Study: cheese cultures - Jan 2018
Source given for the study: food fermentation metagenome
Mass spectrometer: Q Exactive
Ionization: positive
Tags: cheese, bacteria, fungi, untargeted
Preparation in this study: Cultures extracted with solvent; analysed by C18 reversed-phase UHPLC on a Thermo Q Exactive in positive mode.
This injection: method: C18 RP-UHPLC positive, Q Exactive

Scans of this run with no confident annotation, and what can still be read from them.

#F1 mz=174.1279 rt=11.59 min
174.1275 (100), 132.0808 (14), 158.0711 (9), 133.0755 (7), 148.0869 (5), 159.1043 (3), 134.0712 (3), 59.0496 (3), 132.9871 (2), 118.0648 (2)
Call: Tentatively 2,2,4-Trimethyl-1,2-dihydroquinoline, CC1=CC(C)(C)Nc2ccccc21 (C12H15N, [M+H]+).

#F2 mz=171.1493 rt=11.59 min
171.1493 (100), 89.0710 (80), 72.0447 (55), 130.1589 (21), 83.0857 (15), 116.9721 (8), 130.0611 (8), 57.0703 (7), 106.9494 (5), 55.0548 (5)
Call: Tentatively 3-Cyclohexyl-1,1-dimethylurea, CN(C)C(=O)NC1CCCCC1 (C9H18N2O, [M+H]+).
Peak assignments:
55.0548 = C4H7+
57.0703 = C4H9+
72.0447 = C3H6NO+ (loss of C6H13N)
83.0857 = C6H11+ (loss of C3H8N2O)
89.0710 = C3H9N2O+ (loss of C6H10)
171.1493 = C9H19N2O+ precursor
Possible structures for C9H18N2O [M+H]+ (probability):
3-Cyclohexyl-1,1-dimethylurea, CN(C)C(=O)NC1CCCCC1 (0.54)
something else (0.46)

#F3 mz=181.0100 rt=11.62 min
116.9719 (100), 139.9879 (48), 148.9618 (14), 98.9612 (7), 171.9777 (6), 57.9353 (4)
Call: Likely inorganic or metal-containing ion.

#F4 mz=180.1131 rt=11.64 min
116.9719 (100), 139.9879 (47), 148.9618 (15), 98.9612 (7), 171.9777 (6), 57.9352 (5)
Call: Likely inorganic or metal-containing ion.

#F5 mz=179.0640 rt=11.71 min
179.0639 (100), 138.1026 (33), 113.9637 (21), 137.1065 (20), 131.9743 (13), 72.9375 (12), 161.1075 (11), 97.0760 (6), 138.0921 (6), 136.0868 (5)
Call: Likely inorganic or metal-containing ion. This scan alone may not settle the call.

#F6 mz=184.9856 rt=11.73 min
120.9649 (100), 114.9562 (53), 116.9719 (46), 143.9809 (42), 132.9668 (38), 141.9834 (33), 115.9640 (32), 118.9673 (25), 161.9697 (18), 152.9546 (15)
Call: Likely inorganic or metal-containing ion.

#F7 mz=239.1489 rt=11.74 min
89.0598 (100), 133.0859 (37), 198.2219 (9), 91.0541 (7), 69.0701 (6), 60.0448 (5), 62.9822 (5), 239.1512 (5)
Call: Likely pentaethylene glycol, OCCOCCOCCOCCOCCO or a close isomer (C10H22O6, [M+H]+). Likely class: Organooxygen compounds.
Peak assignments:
69.0701 = C5H9+
89.0598 = C4H9O2+
91.0541 = C7H7+
133.0859 = C6H13O3+
239.1512 = C10H23O6+ precursor
Possible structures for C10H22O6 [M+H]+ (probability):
pentaethylene glycol, OCCOCCOCCOCCOCCO (0.43)
something else (0.57)

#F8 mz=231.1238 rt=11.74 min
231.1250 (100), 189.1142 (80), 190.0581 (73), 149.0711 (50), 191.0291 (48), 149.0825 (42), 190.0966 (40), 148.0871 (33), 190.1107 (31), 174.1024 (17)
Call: Ion formula probably C12H15N4O+. This scan alone may not settle the call.
Peak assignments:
148.0871 = C8H10N3+ (loss of C4H5NO)
149.0711 = C8H9N2O+ (loss of C4H6N2)
149.0825 = C7H9N4+ (loss of C5H6O)
174.1024 = C10H12N3+ (loss of C2H3NO)
189.1142 = C10H13N4+ (loss of C2H2O)
190.0966 = C10H12N3O+ (loss of C2H3N)
190.1107 = C11H14N2O+•
231.1250 = C12H15N4O+ precursor
